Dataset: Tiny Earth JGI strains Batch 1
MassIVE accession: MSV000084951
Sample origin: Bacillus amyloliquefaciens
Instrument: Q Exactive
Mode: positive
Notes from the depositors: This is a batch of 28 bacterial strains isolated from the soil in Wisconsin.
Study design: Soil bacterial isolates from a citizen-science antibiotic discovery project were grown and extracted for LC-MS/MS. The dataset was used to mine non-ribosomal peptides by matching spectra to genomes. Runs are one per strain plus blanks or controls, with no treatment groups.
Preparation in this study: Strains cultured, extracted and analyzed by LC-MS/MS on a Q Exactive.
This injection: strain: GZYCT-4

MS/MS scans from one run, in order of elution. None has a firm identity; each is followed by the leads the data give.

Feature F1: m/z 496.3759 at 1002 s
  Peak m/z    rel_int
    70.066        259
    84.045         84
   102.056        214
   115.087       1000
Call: Fragments: 115.087 C5H11N2O+, 102.056 C4H8NO2+, 70.066 C4H8N+. Ion formula probably C27H50N3O5+.

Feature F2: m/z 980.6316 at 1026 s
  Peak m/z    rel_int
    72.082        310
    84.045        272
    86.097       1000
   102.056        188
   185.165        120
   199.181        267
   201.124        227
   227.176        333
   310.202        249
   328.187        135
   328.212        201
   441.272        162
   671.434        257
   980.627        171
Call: Fragment formulas: 227.176 C12H23N2O2+, 86.097 C5H12N+. [M+H]+ of C49H85N7O13; a weak lead is CC(C)CCCCCCC1CC(=O)NC(CCC(=O)O)C(=O)NC(CC(C)C)C(=O)NC(CC(C)C)C(=O)NC(C(C)C)C(=O)NC(CC(=O)O)C(=O)NC(CC(C)C)C(=O)NC(C(C)C)C(=O)O1 or something close to it.
Possible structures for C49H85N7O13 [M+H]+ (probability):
- CC(C)CCCCCCC1CC(=O)NC(CCC(=O)O)C(=O)NC(CC(C)C)C(=O)NC(CC(C)C)C(=O)NC(C(C)C)C(=O)NC(CC(=O)O)C(=O)NC(CC(C)C)C(=O)NC(C(C)C)C(=O)O1, p=0.24
- CCCCCCCCCC1CC(=O)NC(CCC(=O)O)C(=O)NC(CC(C)C)C(=O)NC(CC(C)C)C(=O)NC(C(C)C)C(=O)NC(CC(=O)O)C(=O)NC(CC(C)C)C(=O)NC(C(C)C)C(=O)O1 (in silico), p=0.03
- not listed, p=0.73

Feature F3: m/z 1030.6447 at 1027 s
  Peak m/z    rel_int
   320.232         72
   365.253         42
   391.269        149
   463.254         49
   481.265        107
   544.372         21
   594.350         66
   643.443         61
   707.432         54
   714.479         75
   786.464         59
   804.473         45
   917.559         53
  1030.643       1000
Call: C51H89N7NaO13+; most likely C51H89N7O13 as [M+Na]+. No structure assigned.
Possible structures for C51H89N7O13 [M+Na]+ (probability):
- Surfactin A, CC(C)CCCCCCCC1CC(=O)NC(CCC(=O)O)C(=O)NC(CC(C)C)C(=O)NC(CC(C)C)C(=O)NC(C(C)C)C(=O)NC(CC(=O)O)C(=O)NC(CC(C)C)C(=O)NC(CC(C)C)C(=O)O1, p=0.17
- CCC(C)C1NC(=O)C(CC(C)C)NC(=O)C(CC(=O)O)NC(=O)C(C(C)C)NC(=O)C(CC(C)C)NC(=O)C(CC(C)C)NC(=O)C(CCC(=O)O)NC(=O)CC(CCCCCCCC(C)C)OC1=O, p=0.08
- CCC(C)CCCCCCC1CC(=O)NC(CCC(=O)O)C(=O)NC(CC(C)C)C(=O)NC(CC(C)C)C(=O)NC(C(C)C)C(=O)NC(CC(=O)O)C(=O)NC(CC(C)C)C(=O)NC(CC(C)C)C(=O)O1, p=0.08
- CCC(C)CCCCCCC1CC(=O)NC(CCC(=O)O)C(=O)NC(CC(C)C)C(=O)NC(CC(C)C)C(=O)NC(C(C)C)C(=O)NC(CC(=O)O)C(=O)NC(CC(C)C)C(=O)NC(C(C)CC)C(=O)O1, p=0.06
- Gageostatin C, CCC(C)CC(C)CCCC=CC(=O)NC(CCC(=O)O)C(=O)NC(CC(C)C)C(=O)NC(CC(C)C)C(=O)NC(C(=O)NC(CC(=O)O)C(=O)NC(CC(C)C)C(=O)NC(CC(C)C)C(=O)O)C(C)C, p=0.03
- not listed, p=0.58

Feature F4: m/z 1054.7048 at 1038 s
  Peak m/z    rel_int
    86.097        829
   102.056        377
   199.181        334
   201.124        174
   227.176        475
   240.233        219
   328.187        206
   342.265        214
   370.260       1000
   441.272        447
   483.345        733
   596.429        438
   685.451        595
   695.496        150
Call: [M+H]+ of C53H95N7O14; a weak lead is CCC(C)CCCCCCCCC(O)CC(=O)NC(CCC(=O)O)C(=O)NC(CC(C)C)C(=O)NC(CC(C)C)C(=O)NC(C(=O)NC(CC(=O)O)C(=O)NC(CC(C)C)C(=O)NC(CC(C)C)C(=O)O)C(C)C or something close to it.
Possible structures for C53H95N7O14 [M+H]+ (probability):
- CCC(C)CCCCCCCCC(O)CC(=O)NC(CCC(=O)O)C(=O)NC(CC(C)C)C(=O)NC(CC(C)C)C(=O)NC(C(=O)NC(CC(=O)O)C(=O)NC(CC(C)C)C(=O)NC(CC(C)C)C(=O)O)C(C)C, p=0.09
- CC(C)CCCCCCCCCC(O)CC(=O)NC(CCC(=O)O)C(=O)NC(CC(C)C)C(=O)NC(CC(C)C)C(=O)NC(C(=O)NC(CC(=O)O)C(=O)NC(CC(C)C)C(=O)NC(CC(C)C)C(=O)O)C(C)C, p=0.09
- Gageostatin B, CCC(C)CC(C)CCCCCC(O)CC(=O)NC(CCC(=O)O)C(=O)NC(CC(C)C)C(=O)NC(CC(C)C)C(=O)NC(C(=O)NC(CC(=O)O)C(=O)NC(CC(C)C)C(=O)NC(CC(C)C)C(=O)O)C(C)C, p=0.05
- not listed, p=0.77

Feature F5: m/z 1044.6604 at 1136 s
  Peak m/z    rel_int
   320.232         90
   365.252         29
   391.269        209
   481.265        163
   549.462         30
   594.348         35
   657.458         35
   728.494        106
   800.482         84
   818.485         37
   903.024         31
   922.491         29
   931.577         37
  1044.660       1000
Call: Likely Surfactin B, CC(C)CCCCCCCCC1CC(=O)NC(CCC(=O)O)C(=O)NC(CC(C)C)C(=O)NC(CC(C)C)C(=O)NC(C(C)C)C(=O)NC(CC(=O)O)C(=O)NC(CC(C)C)C(=O)NC(CC(C)C)C(=O)O1 or a close isomer (C52H91N7O13, [M+Na]+). Class: Peptidomimetics.
Possible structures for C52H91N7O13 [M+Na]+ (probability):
- Surfactin B, CC(C)CCCCCCCCC1CC(=O)NC(CCC(=O)O)C(=O)NC(CC(C)C)C(=O)NC(CC(C)C)C(=O)NC(C(C)C)C(=O)NC(CC(=O)O)C(=O)NC(CC(C)C)C(=O)NC(CC(C)C)C(=O)O1, p=0.20
- CCC(C)CCCCCCCC1CC(=O)NC(CCC(=O)O)C(=O)NC(CC(C)C)C(=O)NC(CC(C)C)C(=O)NC(C(C)C)C(=O)NC(CC(=O)O)C(=O)NC(CC(C)C)C(=O)NC(CC(C)C)C(=O)O1, p=0.04
- not listed, p=0.76

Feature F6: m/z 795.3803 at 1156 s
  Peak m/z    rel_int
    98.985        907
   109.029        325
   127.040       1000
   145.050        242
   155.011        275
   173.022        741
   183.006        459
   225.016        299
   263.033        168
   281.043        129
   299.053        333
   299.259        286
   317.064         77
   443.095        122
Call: Ion formula probably C33H64O19P+.

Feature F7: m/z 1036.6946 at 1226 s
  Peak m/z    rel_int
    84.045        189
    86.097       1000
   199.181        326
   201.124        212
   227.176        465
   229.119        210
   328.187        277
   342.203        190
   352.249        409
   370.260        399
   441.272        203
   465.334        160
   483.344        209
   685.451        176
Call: C53H94N7O13+; most likely C53H93N7O13 as [M+H]+. No structure assigned. Class: Peptidomimetics.
Possible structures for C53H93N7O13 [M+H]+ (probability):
- Surfactin C, CC(C)CCCCCCCCCC1CC(O)=NC(CCC(=O)O)C(O)=NC(CC(C)C)C(O)=NC(CC(C)C)C(O)=NC(C(C)C)C(O)=NC(CC(=O)O)C(O)=NC(CC(C)C)C(O)=NC(CC(C)C)C(=O)O1, p=0.30
- CCCCCCCCCCCCC1CC(=O)NC(CCC(=O)O)C(=O)NC(CC(C)C)C(=O)NC(CC(C)C)C(=O)NC(C(C)C)C(=O)NC(CC(=O)O)C(=O)NC(CC(C)C)C(=O)NC(CC(C)C)C(=O)O1, p=0.15
- CC(C)CCCCCCCCCCC1OC(=O)C(CC(C)C)NC(=O)C(CC(C)C)NC(=O)C(CC(=O)O)NC(=O)C(C(C)C)NC(=O)C(CC(C)C)NC(=O)C(CC(C)C)NC(=O)C(CCC(=O)O)NC1=O, p=0.07
- CCC(C)CCCCCCCCC1CC(O)=NC(CCC(=O)O)C(O)=NC(CC(C)C)C(O)=NC(CC(C)C)C(O)=NC(C(C)C)C(O)=NC(CC(=O)O)C(O)=NC(CC(C)C)C(O)=NC(CC(C)C)C(=O)O1, p=0.06
- CCC(C)CCCCCCCCC1CC(=O)NC(CCC(=O)O)C(=O)NC(CC(C)C)C(=O)NC(CC(C)C)C(=O)NC(C(C)C)C(=O)NC(CC(=O)O)C(=O)NC(CC(C)C)C(=O)NC(C(C)CC)C(=O)O1, p=0.05
- not listed, p=0.37

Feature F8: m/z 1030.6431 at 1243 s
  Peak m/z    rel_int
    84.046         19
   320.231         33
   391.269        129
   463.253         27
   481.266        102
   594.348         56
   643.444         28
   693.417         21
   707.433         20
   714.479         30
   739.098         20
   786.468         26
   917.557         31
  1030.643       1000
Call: C51H89N7NaO13+; most likely C51H89N7O13 as [M+Na]+. No structure assigned.
Possible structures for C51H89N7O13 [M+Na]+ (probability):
- Surfactin A, CC(C)CCCCCCCC1CC(=O)NC(CCC(=O)O)C(=O)NC(CC(C)C)C(=O)NC(CC(C)C)C(=O)NC(C(C)C)C(=O)NC(CC(=O)O)C(=O)NC(CC(C)C)C(=O)NC(CC(C)C)C(=O)O1, p=0.19
- CCC(C)C1NC(=O)C(CC(C)C)NC(=O)C(CC(=O)O)NC(=O)C(C(C)C)NC(=O)C(CC(C)C)NC(=O)C(CC(C)C)NC(=O)C(CCC(=O)O)NC(=O)CC(CCCCCCCC(C)C)OC1=O, p=0.09
- CCC(C)CCCCCCC1CC(=O)NC(CCC(=O)O)C(=O)NC(CC(C)C)C(=O)NC(CC(C)C)C(=O)NC(C(C)C)C(=O)NC(CC(=O)O)C(=O)NC(CC(C)C)C(=O)NC(CC(C)C)C(=O)O1, p=0.09
- CCC(C)CCCCCCC1CC(=O)NC(CCC(=O)O)C(=O)NC(CC(C)C)C(=O)NC(CC(C)C)C(=O)NC(C(C)C)C(=O)NC(CC(=O)O)C(=O)NC(CC(C)C)C(=O)NC(C(C)CC)C(=O)O1, p=0.07
- Gageostatin C, CCC(C)CC(C)CCCC=CC(=O)NC(CCC(=O)O)C(=O)NC(CC(C)C)C(=O)NC(CC(C)C)C(=O)NC(C(=O)NC(CC(=O)O)C(=O)NC(CC(C)C)C(=O)NC(CC(C)C)C(=O)O)C(C)C, p=0.04
- not listed, p=0.52

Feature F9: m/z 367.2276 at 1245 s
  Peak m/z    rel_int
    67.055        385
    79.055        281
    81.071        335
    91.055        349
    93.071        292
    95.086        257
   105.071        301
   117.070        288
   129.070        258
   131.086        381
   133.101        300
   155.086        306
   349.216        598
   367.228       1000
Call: Ion formula C24H31O3+; adduct and structure open.
Possible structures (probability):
- Macrolactin A, CC1CCCC=CC=CC(O)CC(O)CC=CC=CC(O)CC=CC=CC(=O)O1 as [M+H-2H2O]+, p=0.08
- Drospirenone, CC12CCC(=O)C=C1C1CC1C1C2CCC2(C)C1C1CC1C21CCC(=O)O1 as [M+H]+, p=0.04
- not listed, p=0.88

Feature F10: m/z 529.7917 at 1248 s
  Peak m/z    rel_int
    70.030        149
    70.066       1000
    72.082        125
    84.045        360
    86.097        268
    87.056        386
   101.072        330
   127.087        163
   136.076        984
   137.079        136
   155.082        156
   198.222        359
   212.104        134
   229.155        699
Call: Fragments with one fitting formula: 136.076 C8H10NO+, 87.056 C3H7N2O+, 84.045 C4H6NO+.

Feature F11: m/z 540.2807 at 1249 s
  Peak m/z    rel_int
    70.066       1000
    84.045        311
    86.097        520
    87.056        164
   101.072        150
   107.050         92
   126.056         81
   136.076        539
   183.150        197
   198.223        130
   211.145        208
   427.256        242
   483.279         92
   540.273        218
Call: Fragments with one fitting formula: 136.076 C8H10NO+, 86.097 C5H12N+, 84.045 C4H6NO+.

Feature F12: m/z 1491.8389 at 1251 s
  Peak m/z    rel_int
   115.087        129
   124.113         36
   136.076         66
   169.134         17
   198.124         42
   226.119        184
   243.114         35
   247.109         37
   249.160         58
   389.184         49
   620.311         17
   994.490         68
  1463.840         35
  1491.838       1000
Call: C74H115N12O20+; most likely C74H114N12O20 as [M+H]+. No structure assigned. Class: Peptidomimetics.
Possible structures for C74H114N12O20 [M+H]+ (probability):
- Plipastatin B 1, CCCCCCCCCCCCCC(O)CC(=O)NC(CCC(=O)O)C(=O)NC(CCCN)C(=O)NC1Cc2ccc(cc2)OC(=O)C(C(C)CC)NC(=O)C(Cc2ccc(O)cc2)NC(=O)C(CCC(N)=O)NC(=O)C2CCCN2C(=O)C(C(C)C)NC(=O)C(CCC(=O)O)NC(=O)C(C(C)O)NC1=O, p=0.29
- SNA-60-367-8, CCCCCCCCCCCCCCC(O)CC(=O)NC(CCC(=O)O)C(=O)NC(CCCN)C(=O)NC1Cc2ccc(cc2)OC(=O)C(C(C)C)NC(=O)C(Cc2ccc(O)cc2)NC(=O)C(CCC(N)=O)NC(=O)C2CCCN2C(=O)C(C(C)C)NC(=O)C(CCC(=O)O)NC(=O)C(C(C)O)NC1=O, p=0.07
- SNA-60-367-5, CCC(C)C1N=C(O)C(Cc2ccc(O)cc2)N=C(O)C(CCC(N)=O)N=C(O)C2CCCN2C(=O)C(C(C)C)N=C(O)C(CCC(=O)O)N=C(O)C(C(C)O)N=C(O)C(NC(=O)C(CCCN)NC(=O)C(CCC(=O)O)NC(=O)CC(O)CCCCCCCCCCC(C)C)Cc2ccc(cc2)OC1=O, p=0.04
- not listed, p=0.60

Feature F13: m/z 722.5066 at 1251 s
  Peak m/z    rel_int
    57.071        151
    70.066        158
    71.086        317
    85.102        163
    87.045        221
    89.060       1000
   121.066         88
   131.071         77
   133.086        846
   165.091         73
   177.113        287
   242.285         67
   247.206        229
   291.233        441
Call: [M+NH4]+ of C37H68O12; a weak lead is CCCCCCCCCc1ccc(OCCOCCOCCOCCOCCOCCOCCOCCOCCOCCOCCO)cc1 or something close to it. Class: Phenol ethers.
Possible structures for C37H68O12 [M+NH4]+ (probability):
- CCCCCCCCCc1ccc(OCCOCCOCCOCCOCCOCCOCCOCCOCCOCCOCCO)cc1, p=0.20
- CCCCCCC(C)(C)c1ccc(OCCOCCOCCOCCOCCOCCOCCOCCOCCOCCOCCO)cc1, p=0.11
- CCC(C)CCC(CC)c1ccc(OCCOCCOCCOCCOCCOCCOCCOCCOCCOCCOCCO)cc1, p=0.06
- not listed, p=0.63

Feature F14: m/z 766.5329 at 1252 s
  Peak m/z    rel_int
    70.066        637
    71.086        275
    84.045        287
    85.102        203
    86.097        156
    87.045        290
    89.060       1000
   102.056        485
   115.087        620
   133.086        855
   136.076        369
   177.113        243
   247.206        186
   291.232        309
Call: Fragments: 133.086 C6H13O3+, 89.060 C4H9O2+, 87.045 C4H7O2+, 71.086 C5H11+. Ion formula probably C39H76NO13+.

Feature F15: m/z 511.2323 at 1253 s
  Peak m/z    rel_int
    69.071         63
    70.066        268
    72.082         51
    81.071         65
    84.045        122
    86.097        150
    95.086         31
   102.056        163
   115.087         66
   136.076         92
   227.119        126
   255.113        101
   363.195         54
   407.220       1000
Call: Fragments with one fitting formula: 102.056 C4H8NO2+, 86.097 C5H12N+, 84.045 C4H6NO+.

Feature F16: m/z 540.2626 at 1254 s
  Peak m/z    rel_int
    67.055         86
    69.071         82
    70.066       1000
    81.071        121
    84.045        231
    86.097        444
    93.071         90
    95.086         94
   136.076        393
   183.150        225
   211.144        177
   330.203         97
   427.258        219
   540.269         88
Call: Fragments with one fitting formula: 136.076 C8H10NO+, 86.097 C5H12N+, 84.045 C4H6NO+.

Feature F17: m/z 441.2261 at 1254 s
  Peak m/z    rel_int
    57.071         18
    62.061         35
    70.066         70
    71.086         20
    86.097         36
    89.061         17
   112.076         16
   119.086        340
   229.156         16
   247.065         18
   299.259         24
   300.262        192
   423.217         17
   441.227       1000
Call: Ion formula probably C22H29N6O4+. Another ion of the same compound would help confirm this.

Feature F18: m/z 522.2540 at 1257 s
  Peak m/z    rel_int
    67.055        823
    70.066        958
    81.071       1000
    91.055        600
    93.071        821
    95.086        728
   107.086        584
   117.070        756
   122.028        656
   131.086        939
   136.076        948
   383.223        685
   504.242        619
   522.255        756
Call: Ion formula probably C27H40NO7S+.

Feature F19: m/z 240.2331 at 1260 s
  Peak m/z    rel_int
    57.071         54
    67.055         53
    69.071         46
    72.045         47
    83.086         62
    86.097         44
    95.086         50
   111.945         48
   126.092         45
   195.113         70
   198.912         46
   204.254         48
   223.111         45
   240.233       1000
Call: Peaks explained: 95.086 C7H11+, 83.086 C6H11+, 72.045 C3H6NO+, 69.071 C5H9+, 67.055 C5H7+, 57.071 C4H9+. Ion formula probably C15H30NO+.

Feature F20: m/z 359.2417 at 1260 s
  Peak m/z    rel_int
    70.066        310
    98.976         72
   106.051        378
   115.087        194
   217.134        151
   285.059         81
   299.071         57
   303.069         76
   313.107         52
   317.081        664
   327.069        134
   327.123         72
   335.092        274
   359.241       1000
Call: Fragments with one fitting formula: 115.087 C5H11N2O+, 106.051 C3H8NO3+.

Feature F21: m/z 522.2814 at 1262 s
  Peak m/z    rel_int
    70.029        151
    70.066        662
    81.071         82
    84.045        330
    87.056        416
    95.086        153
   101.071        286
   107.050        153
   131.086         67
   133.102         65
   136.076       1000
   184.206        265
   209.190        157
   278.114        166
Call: Fragments with one fitting formula: 136.076 C8H10NO+, 87.056 C3H7N2O+, 84.045 C4H6NO+.

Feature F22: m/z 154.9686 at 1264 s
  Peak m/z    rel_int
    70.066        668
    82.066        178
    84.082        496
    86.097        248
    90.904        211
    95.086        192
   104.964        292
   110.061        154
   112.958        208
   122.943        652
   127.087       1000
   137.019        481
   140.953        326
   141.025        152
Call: Neutral losses: CH4O to 122.943, C2H2O to 112.958.

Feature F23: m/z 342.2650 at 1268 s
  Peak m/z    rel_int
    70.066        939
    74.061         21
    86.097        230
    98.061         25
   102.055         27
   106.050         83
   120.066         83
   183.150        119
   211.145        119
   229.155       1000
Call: Assigned ions: 120.066 C4H10NO3+, 106.050 C3H8NO3+, 86.097 C5H12N+, 70.066 C4H8N+. Ion formula C19H36NO4+; adduct and structure open.

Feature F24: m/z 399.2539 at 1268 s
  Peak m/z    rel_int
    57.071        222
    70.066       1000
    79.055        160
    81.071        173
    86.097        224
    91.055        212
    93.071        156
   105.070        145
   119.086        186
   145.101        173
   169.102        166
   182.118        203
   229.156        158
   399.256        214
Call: Fragments with one fitting formula: 119.086 C9H11+, 91.055 C7H7+, 86.097 C5H12N+.

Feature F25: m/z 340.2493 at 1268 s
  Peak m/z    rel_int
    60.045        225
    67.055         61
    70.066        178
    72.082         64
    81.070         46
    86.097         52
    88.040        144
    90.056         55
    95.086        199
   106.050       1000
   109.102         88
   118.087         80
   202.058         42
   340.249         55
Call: Tentative formulas, best first: C19H34NO4+, score 0.79. Fragments with one fitting formula: 106.050 C3H8NO3+, 95.086 C7H11+, 88.040 C3H6NO2+.

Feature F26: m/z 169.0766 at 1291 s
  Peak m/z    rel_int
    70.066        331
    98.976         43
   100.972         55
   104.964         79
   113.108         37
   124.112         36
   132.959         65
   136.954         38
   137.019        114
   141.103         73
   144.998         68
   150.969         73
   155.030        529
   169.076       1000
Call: Ion formula probably C11H9N2+. This spectrum alone may not be enough to confirm it.

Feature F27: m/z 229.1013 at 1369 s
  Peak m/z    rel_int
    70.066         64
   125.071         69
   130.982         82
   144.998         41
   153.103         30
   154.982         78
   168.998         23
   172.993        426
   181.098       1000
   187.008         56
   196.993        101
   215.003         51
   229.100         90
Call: Ion formula probably C10H17N2O2S+. This spectrum alone may not be enough to confirm it.
Possible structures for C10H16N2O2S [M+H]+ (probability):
- cyclo(methionylpropyl), CSCCC1NC(=O)C2CCCN2C1=O, p=0.25
- not listed, p=0.75
